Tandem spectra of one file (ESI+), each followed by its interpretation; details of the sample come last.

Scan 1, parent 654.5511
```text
mz: 55.0549; y: 507; id: C4H7+
mz: 57.0342; y: 646; id: C3H5O+
mz: 57.0706; y: 9999; id: C4H9+
mz: 58.0656; y: 463
mz: 59.0498; y: 6269; id: C3H7O+
mz: 67.0548; y: 773; id: C5H7+
mz: 69.0705; y: 1111; id: C5H9+
mz: 71.0861; y: 9584; id: C5H11+
mz: 72.0814; y: 1955
mz: 74.0970; y: 3906
mz: 81.0703; y: 671; id: C6H9+
mz: 83.0861; y: 732; id: C6H11+
mz: 85.1017; y: 6083; id: C6H13+
mz: 86.0969; y: 3703
mz: 89.0602; y: 1374
mz: 95.0860; y: 540; id: C7H11+
mz: 97.1014; y: 612; id: C7H13+
mz: 99.1174; y: 826; id: C7H15+
mz: 109.1014; y: 966; id: C8H13+
mz: 113.1328; y: 784; id: C8H17+
mz: 117.0913; y: 1489; id: C6H13O2+
mz: 119.0856; y: 546; id: C9H11+
mz: 120.0655; y: 563
mz: 183.2109; y: 646; id: C13H27+
mz: 218.2215; y: 646
mz: 233.1495; y: 517
mz: 411.3593; y: 465
```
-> Best ion formula, uncertain: C35H76NO9+. Class: Organooxygen compounds. (p = 0.82). RT 11.1 min.

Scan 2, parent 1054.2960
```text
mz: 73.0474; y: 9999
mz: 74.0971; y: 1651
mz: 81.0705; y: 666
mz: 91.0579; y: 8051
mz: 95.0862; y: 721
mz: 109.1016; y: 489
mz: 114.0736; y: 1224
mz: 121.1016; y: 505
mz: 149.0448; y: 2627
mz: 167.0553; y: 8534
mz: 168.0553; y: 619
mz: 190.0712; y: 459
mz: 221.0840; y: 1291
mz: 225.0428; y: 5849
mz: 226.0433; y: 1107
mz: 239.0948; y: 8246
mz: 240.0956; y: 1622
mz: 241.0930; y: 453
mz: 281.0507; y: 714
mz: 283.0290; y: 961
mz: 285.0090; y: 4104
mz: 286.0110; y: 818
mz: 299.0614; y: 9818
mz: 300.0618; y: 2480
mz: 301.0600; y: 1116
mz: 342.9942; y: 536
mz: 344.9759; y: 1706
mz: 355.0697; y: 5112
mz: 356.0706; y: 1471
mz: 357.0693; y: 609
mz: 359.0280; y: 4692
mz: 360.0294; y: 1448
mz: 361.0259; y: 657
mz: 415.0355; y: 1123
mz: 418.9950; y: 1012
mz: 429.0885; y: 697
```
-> Likely siloxane background ion. (p = 0.95). RT 11.1 min.

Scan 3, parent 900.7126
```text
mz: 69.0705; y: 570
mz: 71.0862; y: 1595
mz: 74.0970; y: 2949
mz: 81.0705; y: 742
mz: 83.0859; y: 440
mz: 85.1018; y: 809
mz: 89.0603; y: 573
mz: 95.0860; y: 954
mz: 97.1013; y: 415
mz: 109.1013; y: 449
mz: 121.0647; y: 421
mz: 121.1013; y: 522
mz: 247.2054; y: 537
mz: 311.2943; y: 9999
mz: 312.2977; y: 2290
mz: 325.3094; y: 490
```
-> Small ions: 95.0860 C7H11+. RT 11.1 min.

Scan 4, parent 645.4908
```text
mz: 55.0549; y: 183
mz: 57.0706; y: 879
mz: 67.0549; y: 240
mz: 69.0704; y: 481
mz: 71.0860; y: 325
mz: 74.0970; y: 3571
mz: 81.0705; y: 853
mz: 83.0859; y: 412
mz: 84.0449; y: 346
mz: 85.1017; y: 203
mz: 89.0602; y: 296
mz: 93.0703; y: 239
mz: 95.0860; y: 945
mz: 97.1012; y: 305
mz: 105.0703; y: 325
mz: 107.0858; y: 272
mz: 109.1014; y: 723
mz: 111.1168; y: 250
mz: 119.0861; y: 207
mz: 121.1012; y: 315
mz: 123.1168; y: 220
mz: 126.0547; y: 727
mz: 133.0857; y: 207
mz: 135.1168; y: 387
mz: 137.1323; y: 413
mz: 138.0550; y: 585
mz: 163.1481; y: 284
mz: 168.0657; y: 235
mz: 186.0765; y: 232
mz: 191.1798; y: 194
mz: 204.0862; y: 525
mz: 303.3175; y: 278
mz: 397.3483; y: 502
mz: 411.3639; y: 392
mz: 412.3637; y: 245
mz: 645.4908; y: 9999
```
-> Best ion formula, uncertain: C34H70NaO9+. Another ion of the same compound would help confirm this. RT 11.0 min.

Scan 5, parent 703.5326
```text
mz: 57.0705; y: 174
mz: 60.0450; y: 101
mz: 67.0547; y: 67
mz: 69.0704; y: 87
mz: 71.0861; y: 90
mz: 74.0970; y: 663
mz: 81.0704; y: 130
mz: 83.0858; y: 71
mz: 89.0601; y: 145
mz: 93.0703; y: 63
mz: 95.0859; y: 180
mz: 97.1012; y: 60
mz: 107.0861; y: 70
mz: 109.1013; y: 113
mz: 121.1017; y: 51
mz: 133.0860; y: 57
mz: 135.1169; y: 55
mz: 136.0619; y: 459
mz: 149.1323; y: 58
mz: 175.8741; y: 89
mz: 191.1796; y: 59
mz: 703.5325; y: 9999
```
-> Best ion formula, uncertain: C37H76NaO10+. Another ion of the same compound would help confirm this. RT 11.0 min.

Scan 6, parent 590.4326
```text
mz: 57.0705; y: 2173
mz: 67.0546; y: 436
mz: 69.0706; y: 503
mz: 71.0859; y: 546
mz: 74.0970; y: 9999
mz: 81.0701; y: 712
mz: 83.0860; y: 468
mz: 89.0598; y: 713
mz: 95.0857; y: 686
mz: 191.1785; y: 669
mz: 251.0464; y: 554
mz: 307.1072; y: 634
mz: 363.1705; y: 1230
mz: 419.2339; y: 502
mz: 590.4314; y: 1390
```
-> Small ions: 95.0857 C7H11+, 89.0598 C4H9O2+, 81.0701 C6H9+, 71.0859 C5H11+. RT 11.0 min.

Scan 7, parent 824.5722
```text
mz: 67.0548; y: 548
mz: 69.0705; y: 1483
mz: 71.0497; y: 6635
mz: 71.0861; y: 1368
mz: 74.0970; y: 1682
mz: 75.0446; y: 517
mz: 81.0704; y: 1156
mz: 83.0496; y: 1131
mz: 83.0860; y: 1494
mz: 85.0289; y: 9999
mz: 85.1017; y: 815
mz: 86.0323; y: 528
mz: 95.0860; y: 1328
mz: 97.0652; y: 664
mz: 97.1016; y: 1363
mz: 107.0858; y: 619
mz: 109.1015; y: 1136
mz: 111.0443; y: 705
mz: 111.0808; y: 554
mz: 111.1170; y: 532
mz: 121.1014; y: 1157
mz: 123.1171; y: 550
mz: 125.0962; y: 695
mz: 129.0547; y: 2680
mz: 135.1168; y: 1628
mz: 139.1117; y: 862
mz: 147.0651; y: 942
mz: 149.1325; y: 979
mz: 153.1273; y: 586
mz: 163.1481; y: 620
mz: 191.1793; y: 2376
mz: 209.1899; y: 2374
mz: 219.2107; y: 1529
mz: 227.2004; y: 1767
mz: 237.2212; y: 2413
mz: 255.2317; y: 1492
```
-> Small ions: 163.1481 C12H19+, 153.1273 C10H17O+, 149.1325 C11H17+, 147.0651 C6H11O4+, 139.1117 C9H15O+, 129.0547 C6H9O3+, 125.0962 C8H13O+, 111.1170 C8H15+, 111.0808 C7H11O+, 111.0443 C6H7O2+, 109.1015 C8H13+, 107.0858 C8H11+, 97.1016 C7H13+, 97.0652 C6H9O+, 95.0860 C7H11+, 85.1017 C6H13+, 85.0289 C4H5O2+, 83.0860 C6H11+, 83.0496 C5H7O+, 81.0704 C6H9+. RT 11.0 min.

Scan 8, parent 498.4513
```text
mz: 55.0549; y: 801; id: C4H7+
mz: 57.0705; y: 1124; id: C4H9+
mz: 67.0549; y: 627; id: C5H7+
mz: 69.0705; y: 1439; id: C5H9+
mz: 71.0862; y: 707; id: C5H11+
mz: 74.0969; y: 447; id: C4H12N+
mz: 76.0399; y: 9999; id: C2H6NO2+
mz: 81.0704; y: 1063; id: C6H9+
mz: 83.0861; y: 1431; id: C6H11+
mz: 95.0859; y: 1359; id: C7H11+
mz: 97.1016; y: 1132; id: C7H13+
mz: 109.1016; y: 749; id: C8H13+
mz: 123.1171; y: 400
mz: 405.4085; y: 496; id: C28H53O+ loss of C2H7NO3
```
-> Best ion formula, uncertain: C30H60NO4+. (p = 0.86). RT 11.1 min.

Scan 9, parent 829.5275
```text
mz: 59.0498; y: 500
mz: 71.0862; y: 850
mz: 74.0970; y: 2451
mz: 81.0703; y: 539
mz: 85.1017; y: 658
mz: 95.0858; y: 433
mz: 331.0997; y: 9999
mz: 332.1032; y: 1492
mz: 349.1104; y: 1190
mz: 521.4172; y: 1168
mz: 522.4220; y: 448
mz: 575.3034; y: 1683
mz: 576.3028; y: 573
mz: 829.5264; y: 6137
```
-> Small ions: 85.1017 C6H13+, 81.0703 C6H9+. RT 11.0 min.

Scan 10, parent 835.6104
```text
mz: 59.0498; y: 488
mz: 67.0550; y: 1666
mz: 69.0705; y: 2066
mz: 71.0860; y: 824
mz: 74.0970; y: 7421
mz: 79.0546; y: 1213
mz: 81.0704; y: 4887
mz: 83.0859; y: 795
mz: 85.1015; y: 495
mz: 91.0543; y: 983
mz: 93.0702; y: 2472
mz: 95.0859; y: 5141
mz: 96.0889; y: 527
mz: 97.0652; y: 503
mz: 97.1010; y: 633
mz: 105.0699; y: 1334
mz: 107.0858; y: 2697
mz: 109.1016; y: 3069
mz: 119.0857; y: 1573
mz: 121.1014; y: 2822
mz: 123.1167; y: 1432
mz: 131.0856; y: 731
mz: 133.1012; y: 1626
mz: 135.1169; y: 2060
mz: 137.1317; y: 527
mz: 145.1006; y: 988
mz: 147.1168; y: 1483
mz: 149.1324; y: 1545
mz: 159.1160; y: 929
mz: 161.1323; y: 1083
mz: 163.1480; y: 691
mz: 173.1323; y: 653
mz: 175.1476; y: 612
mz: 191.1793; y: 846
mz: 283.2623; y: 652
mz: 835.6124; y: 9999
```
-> Small ions: 173.1323 C13H17+, 163.1480 C12H19+, 161.1323 C12H17+, 149.1324 C11H17+, 119.0857 C9H11+, 109.1016 C8H13+, 107.0858 C8H11+, 105.0699 C8H9+, 97.1010 C7H13+, 97.0652 C6H9O+, 95.0859 C7H11+, 93.0702 C7H9+, 91.0543 C7H7+, 85.1015 C6H13+, 83.0859 C6H11+, 81.0704 C6H9+, 79.0546 C6H7+, 71.0860 C5H11+. RT 11.0 min.

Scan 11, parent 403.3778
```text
mz: 57.0706; y: 9999; id: C4H9+
mz: 58.0738; y: 559
mz: 59.0498; y: 3520; id: C3H7O+
mz: 69.0706; y: 832; id: C5H9+
mz: 71.0861; y: 9203; id: C5H11+
mz: 72.0892; y: 503
mz: 74.0967; y: 582
mz: 83.0857; y: 544; id: C6H11+
mz: 85.1017; y: 5522; id: C6H13+
mz: 89.0602; y: 5571
mz: 92.0495; y: 468
mz: 97.1012; y: 446; id: C7H13+
mz: 99.1169; y: 419; id: C7H15+
mz: 133.0855; y: 498
mz: 151.0964; y: 605; id: C6H15O4+
```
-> Tentatively 2-[2-(2-octadecoxyethoxy)ethoxy]ethanol, CCCCCCCCCCCCCCCCCCOCCOCCOCCO or a related isomer (C24H50O4, [M+H]+). Class: Organooxygen compounds. (p = 0.66). RT 11.1 min.
Possible structures for C24H50O4 [M+H]+ (probability): 2-[2-(2-octadecoxyethoxy)ethoxy]ethanol, CCCCCCCCCCCCCCCCCCOCCOCCOCCO: 0.66; other: 0.34

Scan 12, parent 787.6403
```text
mz: 55.0548; y: 628; id: C4H7+
mz: 56.0502; y: 1174; id: C3H6N+
mz: 57.0705; y: 3366; id: C4H9+
mz: 59.0498; y: 929; id: C3H7O+
mz: 60.0450; y: 919; id: C2H6NO+
mz: 67.0548; y: 969; id: C5H7+
mz: 69.0705; y: 1850; id: C5H9+
mz: 71.0862; y: 2715; id: C5H11+
mz: 74.0970; y: 6484; id: C4H12N+
mz: 79.0547; y: 1087; id: C6H7+
mz: 81.0704; y: 1952; id: C6H9+
mz: 83.0860; y: 1155; id: C6H11+
mz: 85.1017; y: 1689; id: C6H13+
mz: 89.0601; y: 584
mz: 93.0701; y: 975; id: C7H9+
mz: 94.0654; y: 640; id: C6H8N+
mz: 95.0860; y: 1723; id: C7H11+
mz: 96.0810; y: 1039; id: C6H10N+
mz: 97.1016; y: 1261; id: C7H13+
mz: 105.0701; y: 951; id: C8H9+
mz: 107.0858; y: 1044; id: C8H11+
mz: 109.1013; y: 1203; id: C8H13+
mz: 119.0859; y: 809; id: C9H11+
mz: 121.1010; y: 1001
mz: 133.1008; y: 1097
mz: 135.1169; y: 913
mz: 147.1169; y: 757
mz: 149.1323; y: 618; id: C11H17+
mz: 245.2260; y: 1153; id: C18H29+
mz: 262.2528; y: 9999; id: C18H32N+
mz: 263.2566; y: 1881
mz: 272.2588; y: 826; id: C16H34NO2+
mz: 276.2683; y: 2384; id: C19H34N+
mz: 277.2703; y: 588
mz: 280.2631; y: 663; id: C18H34NO+
mz: 516.4777; y: 1330
```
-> C44H87N2O9+; most likely C44H83NO9 as [M+NH4]+. No structure assigned. (p = 0.75). RT 11.1 min.

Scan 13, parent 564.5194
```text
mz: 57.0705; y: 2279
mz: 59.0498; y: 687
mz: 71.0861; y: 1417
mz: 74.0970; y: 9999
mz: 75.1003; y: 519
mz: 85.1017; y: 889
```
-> Small ions: 85.1017 C6H13+, 74.0970 C4H12N+. RT 11.1 min.

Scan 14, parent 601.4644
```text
mz: 55.0549; y: 289; id: C4H7+
mz: 57.0706; y: 801; id: C4H9+
mz: 67.0548; y: 187; id: C5H7+
mz: 69.0704; y: 688; id: C5H9+
mz: 71.0861; y: 325; id: C5H11+
mz: 74.0970; y: 2534
mz: 81.0704; y: 767; id: C6H9+
mz: 83.0859; y: 509; id: C6H11+
mz: 85.1015; y: 196; id: C6H13+
mz: 86.8959; y: 162
mz: 89.0601; y: 608
mz: 93.0702; y: 413; id: C7H9+
mz: 95.0862; y: 807; id: C7H11+
mz: 97.1017; y: 246; id: C7H13+
mz: 107.0858; y: 256; id: C8H11+
mz: 109.1015; y: 690; id: C8H13+
mz: 121.1015; y: 413
mz: 121.9093; y: 183
mz: 133.0863; y: 305
mz: 133.1015; y: 312
mz: 135.1171; y: 307
mz: 145.1018; y: 231
mz: 147.0437; y: 300; id: C9H7O2+
mz: 147.1166; y: 276
mz: 159.1174; y: 315
mz: 163.1487; y: 186; id: C12H19+
mz: 182.0791; y: 163
mz: 191.1786; y: 193; id: C14H23+
mz: 208.1105; y: 192
mz: 210.1290; y: 236
mz: 217.2590; y: 581
mz: 303.3358; y: 364
mz: 309.3672; y: 159
mz: 404.3544; y: 299
mz: 601.4638; y: 9999; id: precursor
```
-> Best ion formula, uncertain: C32H66NaO8+. Another ion of the same compound would help confirm this. (p = 0.70). RT 11.1 min.

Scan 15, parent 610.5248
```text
mz: 57.0342; y: 428; id: C3H5O+
mz: 57.0706; y: 9999; id: C4H9+
mz: 58.0739; y: 534
mz: 59.0498; y: 6762; id: C3H7O+
mz: 69.0705; y: 484; id: C5H9+
mz: 71.0861; y: 9916; id: C5H11+
mz: 72.0895; y: 575
mz: 74.0970; y: 1267
mz: 85.1017; y: 5883; id: C6H13+
mz: 99.1172; y: 978; id: C7H15+
mz: 113.1327; y: 591; id: C8H17+
mz: 117.0912; y: 1564; id: C6H13O2+
mz: 127.1483; y: 411; id: C9H19+
```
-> C33H72NO8+; most likely C33H68O8 as [M+NH4]+. No structure assigned. Class: Organooxygen compounds. (p = 0.93). RT 11.1 min.
Possible structures for C33H68O8 [M+NH4]+ (probability): CCCCCCCCCCCCOCC(C)OCC(C)OCC(C)OCC(C)OCC(C)OCC(C)OCC(C)O (in silico): 0.09; CCCCCCCCCCCCCCCOCC(C)OCC(C)OCC(C)OCC(C)OCCOCCOCCO: 0.05; other: 0.86

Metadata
Source given for the study: environmental samples
MS platform: Q Exactive HF
Study design: Non-targeted LC-MS/MS profiling of the soil metabolome from a forest, sampled. The runs are soil samples with blanks and pooled QC; no treatment groups are defined.
Preparation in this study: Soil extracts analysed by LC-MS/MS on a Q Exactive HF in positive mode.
Material: forest soil
Method: positive mode LC-MS/MS, Q Exactive HF
Setting: forest
Title: Tuebingen Forest Soil Meta-Metabolome
